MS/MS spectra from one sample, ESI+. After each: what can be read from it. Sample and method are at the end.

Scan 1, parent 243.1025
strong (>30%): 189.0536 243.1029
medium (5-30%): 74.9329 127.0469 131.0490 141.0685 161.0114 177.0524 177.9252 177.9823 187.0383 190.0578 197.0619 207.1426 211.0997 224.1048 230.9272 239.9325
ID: Ion formula probably C15H15O3+. Observed at 5.0 min.

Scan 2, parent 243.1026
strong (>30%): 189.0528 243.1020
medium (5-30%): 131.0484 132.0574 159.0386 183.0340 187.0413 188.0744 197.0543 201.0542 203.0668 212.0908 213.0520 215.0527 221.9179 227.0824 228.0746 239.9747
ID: Composition C15H15O3+; not identified further. Observed at 5.0 min.

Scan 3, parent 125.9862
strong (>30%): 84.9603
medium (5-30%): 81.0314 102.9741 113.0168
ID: Reads as calcium adduct ion (CaC3H4NO2+). A better scan would help confirm this. (p = 0.85). Observed at 4.5 min.

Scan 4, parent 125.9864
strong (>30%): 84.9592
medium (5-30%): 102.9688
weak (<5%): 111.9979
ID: Reads as calcium adduct ion (CaC3H4NO2+). (p = 0.85). Observed at 4.8 min.

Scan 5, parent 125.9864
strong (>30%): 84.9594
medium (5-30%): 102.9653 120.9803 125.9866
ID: Reads as calcium adduct ion (CaC3H4NO2+). (p = 0.65). Observed at 4.8 min.

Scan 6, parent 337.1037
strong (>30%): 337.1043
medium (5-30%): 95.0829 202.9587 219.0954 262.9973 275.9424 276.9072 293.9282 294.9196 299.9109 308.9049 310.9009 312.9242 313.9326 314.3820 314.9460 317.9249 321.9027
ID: Ion formula probably C18H18NaO5+. This ion alone may not settle the call. Observed at 4.9 min.

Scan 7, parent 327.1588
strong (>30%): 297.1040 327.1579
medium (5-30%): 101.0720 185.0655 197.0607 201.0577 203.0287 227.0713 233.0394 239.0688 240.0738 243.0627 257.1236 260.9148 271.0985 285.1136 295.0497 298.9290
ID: Ion formula probably C20H23O4+. Observed at 5.0 min.

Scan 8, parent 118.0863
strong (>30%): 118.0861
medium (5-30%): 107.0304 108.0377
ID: Ion formula probably C5H12NO2+. A better scan would help confirm this. Observed at 4.5 min.

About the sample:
Species: Citrus sinensis
Instrument: maXis 4G
Preparation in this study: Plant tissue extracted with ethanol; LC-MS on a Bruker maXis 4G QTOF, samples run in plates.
Run details: genotype: rootstock: Swingle; material: Leaf; strain: Valencia; hlb disease rating: 3
Title: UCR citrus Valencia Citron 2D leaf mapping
